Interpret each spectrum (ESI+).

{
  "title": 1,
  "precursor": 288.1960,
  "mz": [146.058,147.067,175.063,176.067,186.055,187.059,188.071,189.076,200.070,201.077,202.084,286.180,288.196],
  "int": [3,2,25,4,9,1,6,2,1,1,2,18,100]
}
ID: Ion formula C18H26NO2+; adduct and structure open. Elutes at 9.2 min.

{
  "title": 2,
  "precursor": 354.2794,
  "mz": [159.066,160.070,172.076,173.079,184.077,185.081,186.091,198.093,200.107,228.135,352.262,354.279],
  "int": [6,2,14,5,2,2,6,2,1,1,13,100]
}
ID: C24H36NO+; most likely C24H35NO as [M+H]+. No structure assigned. Elutes at 9.6 min.

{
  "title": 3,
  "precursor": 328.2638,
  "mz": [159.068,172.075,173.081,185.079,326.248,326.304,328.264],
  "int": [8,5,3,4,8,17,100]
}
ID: C22H34NO+; most likely C22H33NO as [M+H]+. No structure assigned. Elutes at 9.6 min.

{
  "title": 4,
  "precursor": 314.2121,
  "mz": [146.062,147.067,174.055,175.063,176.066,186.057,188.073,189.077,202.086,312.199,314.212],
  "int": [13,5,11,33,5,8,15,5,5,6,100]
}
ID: Ion formula C20H28NO2+; adduct and structure open. This scan alone may not settle the call. Elutes at 9.6 min.

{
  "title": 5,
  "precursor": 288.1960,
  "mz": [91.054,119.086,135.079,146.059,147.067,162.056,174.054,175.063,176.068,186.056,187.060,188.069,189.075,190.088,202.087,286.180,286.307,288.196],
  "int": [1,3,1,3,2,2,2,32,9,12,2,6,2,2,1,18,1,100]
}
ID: Ion formula C18H26NO2+; adduct and structure open. Elutes at 9.7 min.

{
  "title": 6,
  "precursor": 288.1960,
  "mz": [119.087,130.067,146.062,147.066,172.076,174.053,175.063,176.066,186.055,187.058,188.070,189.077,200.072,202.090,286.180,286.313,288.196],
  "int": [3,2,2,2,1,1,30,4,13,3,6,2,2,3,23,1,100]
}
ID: Ion formula C18H26NO2+; adduct and structure open. Elutes at 9.8 min.

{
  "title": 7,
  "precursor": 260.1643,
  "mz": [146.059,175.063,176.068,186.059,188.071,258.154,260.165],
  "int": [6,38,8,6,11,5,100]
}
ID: Ranked ion formulas (unconfirmed): C16H22NO2+, score 0.59. Top candidate: [M+H]+ of C16H21NO2. Assuming C16H22NO2+: assigned ions: 188.071 C11H10NO2+, 146.059 C9H8NO+. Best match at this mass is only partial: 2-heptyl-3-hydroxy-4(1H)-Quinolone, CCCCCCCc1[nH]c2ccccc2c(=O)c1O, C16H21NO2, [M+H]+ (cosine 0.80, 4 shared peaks). Elutes at 10.0 min.

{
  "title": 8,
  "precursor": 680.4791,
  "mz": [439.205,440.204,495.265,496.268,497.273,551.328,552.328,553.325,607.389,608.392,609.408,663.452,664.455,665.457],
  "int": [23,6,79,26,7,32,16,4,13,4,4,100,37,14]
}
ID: Likely Tris(2,4-di-tert-butylphenyl)phosphate, CC(C)(C)c1ccc(OP(=O)(Oc2ccc(C(C)(C)C)cc2C(C)(C)C)Oc2ccc(C(C)(C)C)cc2C(C)(C)C)c(C(C)(C)C)c1 or a close isomer (C42H63O4P, [M+NH4]+). Estimated probability 0.85. Elutes at 12.8 min.
Assigned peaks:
- 663.452 C42H64O4P+ (loss of NH3)
- 607.389 C38H56O4P+ (loss of C4H11N)
- 551.328 C34H48O4P+ (loss of C8H19N)
- 495.265 C30H40O4P+ (loss of C12H27N)
- 439.205 C26H32O4P+
Structure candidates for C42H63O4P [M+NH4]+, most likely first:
- Tris(2,4-di-tert-butylphenyl)phosphate, CC(C)(C)c1ccc(OP(=O)(Oc2ccc(C(C)(C)C)cc2C(C)(C)C)Oc2ccc(C(C)(C)C)cc2C(C)(C)C)c(C(C)(C)C)c1 0.40
- other 0.60

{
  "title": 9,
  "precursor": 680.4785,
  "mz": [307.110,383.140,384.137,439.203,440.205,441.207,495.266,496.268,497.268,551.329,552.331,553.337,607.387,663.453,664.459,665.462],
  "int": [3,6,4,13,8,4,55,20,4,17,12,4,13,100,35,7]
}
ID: Likely Tris(2,4-di-tert-butylphenyl)phosphate, CC(C)(C)c1ccc(OP(=O)(Oc2ccc(C(C)(C)C)cc2C(C)(C)C)Oc2ccc(C(C)(C)C)cc2C(C)(C)C)c(C(C)(C)C)c1 or a close isomer (C42H63O4P, [M+NH4]+). Estimated probability 0.84. Elutes at 13.3 min.
Assigned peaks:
- 663.453 C42H64O4P+ (loss of NH3)
- 551.329 C34H48O4P+ (loss of C8H19N)
- 495.266 C30H40O4P+ (loss of C12H27N)
- 439.203 C26H32O4P+
- 383.140 C22H24O4P+
Structure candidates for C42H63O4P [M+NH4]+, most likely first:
- Tris(2,4-di-tert-butylphenyl)phosphate, CC(C)(C)c1ccc(OP(=O)(Oc2ccc(C(C)(C)C)cc2C(C)(C)C)Oc2ccc(C(C)(C)C)cc2C(C)(C)C)c(C(C)(C)C)c1 0.39
- other 0.61

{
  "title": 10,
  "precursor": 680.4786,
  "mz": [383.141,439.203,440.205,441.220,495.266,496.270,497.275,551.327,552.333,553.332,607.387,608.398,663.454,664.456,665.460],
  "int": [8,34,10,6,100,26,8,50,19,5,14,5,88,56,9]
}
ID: Likely Tris(2,4-di-tert-butylphenyl)phosphate, CC(C)(C)c1ccc(OP(=O)(Oc2ccc(C(C)(C)C)cc2C(C)(C)C)Oc2ccc(C(C)(C)C)cc2C(C)(C)C)c(C(C)(C)C)c1 (C42H63O4P, [M+NH4]+). Likely class: Organic phosphoric acids and derivatives. Estimated probability 0.83. Elutes at 13.3 min.
Assigned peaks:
- 663.454 C42H64O4P+ (loss of NH3)
- 551.327 C34H48O4P+ (loss of C8H19N)
- 495.266 C30H40O4P+ (loss of C12H27N)
- 441.220 C26H34O4P+
- 439.203 C26H32O4P+
- 383.141 C22H24O4P+
Structure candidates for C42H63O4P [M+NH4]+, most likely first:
- Tris(2,4-di-tert-butylphenyl)phosphate, CC(C)(C)c1ccc(OP(=O)(Oc2ccc(C(C)(C)C)cc2C(C)(C)C)Oc2ccc(C(C)(C)C)cc2C(C)(C)C)c(C(C)(C)C)c1 0.83
- other 0.17

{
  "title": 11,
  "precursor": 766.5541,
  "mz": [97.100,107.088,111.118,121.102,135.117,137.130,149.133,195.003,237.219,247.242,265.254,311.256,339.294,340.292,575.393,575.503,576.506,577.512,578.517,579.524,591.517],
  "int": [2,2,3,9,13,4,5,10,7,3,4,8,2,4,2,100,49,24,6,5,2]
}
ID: By mass alone: 149.133 C11H17+, 135.117 C10H15+, 121.102 C9H13+. No formula scored well. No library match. Elutes at 13.8 min.

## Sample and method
Species: Pseudomonas aeruginosa
Instrument: maXis 4G
This injection: material: microbial isolate extract
Project: Subset of metabolome from diseased human lung for protocol example
MassIVE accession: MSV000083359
